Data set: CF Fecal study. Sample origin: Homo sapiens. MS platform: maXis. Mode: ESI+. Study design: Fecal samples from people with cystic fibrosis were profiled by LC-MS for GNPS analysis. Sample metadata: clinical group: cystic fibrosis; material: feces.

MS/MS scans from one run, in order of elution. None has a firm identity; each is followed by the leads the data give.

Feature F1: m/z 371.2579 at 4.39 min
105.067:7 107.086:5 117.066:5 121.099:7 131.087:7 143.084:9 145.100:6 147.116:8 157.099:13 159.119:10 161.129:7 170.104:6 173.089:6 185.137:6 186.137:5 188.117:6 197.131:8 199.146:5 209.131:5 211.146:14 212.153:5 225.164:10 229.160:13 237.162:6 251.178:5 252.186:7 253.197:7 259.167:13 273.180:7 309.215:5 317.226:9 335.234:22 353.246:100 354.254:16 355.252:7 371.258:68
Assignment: The ion is C24H35O3+. A better scan would help confirm this.
Peak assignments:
- 107.086 C8H11+
- 145.100 C11H13+
- 147.116 C11H15+
- 197.131 C15H17+
- 209.131 C16H17+
- 225.164 C17H21+
- 237.162 C18H21+
- 251.178 C19H23+
- 317.226 C24H29+
- 335.234 C24H31O+
- 353.246 C24H33O2+
- 354.254 C24H34O2+•
- 371.258 precursor

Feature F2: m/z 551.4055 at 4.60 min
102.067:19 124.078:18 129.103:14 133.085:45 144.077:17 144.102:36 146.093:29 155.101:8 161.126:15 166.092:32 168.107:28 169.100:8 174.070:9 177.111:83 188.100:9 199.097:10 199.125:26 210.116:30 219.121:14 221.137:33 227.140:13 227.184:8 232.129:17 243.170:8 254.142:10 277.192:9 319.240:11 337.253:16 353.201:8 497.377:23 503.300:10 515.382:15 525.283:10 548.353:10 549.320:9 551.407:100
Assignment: Tentative composition C31H55N2O6+.
Peak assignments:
- 144.102 C7H14NO2+
- 169.100 C13H13+
- 199.097 C10H15O4+
- 219.121 C10H19O5+
- 243.170 C12H23N2O3+
- 254.142 C16H18N2O+•
- 277.192 C16H25N2O2+
- 515.382 C31H51N2O4+
- 551.407 precursor
Structure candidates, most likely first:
- Murecholamide, CC(=O)N(O)CCCCCNC(=O)CCC(C)C1CCC2C3C(O)CC4CC(O)CCC4(C)C3CC(O)C12C as [M+H]+, p=0.20
- CC(CCC(=O)NC1CCCC(C(=O)O)C1)C1CCC2C3C(O)CC4CC(O)CCC4(C)C3CC(O)C12C as [M+NH4]+, p=0.04
- none of these, p=0.76

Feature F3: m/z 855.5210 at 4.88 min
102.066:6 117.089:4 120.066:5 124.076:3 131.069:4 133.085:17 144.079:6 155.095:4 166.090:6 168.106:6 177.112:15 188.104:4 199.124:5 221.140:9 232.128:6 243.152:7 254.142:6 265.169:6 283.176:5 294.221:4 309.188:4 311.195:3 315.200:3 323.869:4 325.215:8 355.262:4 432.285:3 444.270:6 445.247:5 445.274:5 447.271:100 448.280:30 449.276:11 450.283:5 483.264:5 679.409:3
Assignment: C38H79O20+; most likely C38H78O20 as [M+H]+. No structure assigned. A better scan would help confirm this.
Peak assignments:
- 133.085 C6H13O3+
- 177.112 C8H17O4+
- 283.176 C12H27O7+
- 325.215 C22H29O2+
- 445.274 C30H37O3+
- 447.271 C26H39O6+
- 448.280 C26H40O6+•
- 449.276 C22H41O9+
Structure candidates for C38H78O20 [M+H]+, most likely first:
- OCCOCCOCCOCCOCCOCCOCCOCCOCCOCCOCCOCCOCCOCCOCCOCCOCCOCCOCCO, p=0.32
- none of these, p=0.68
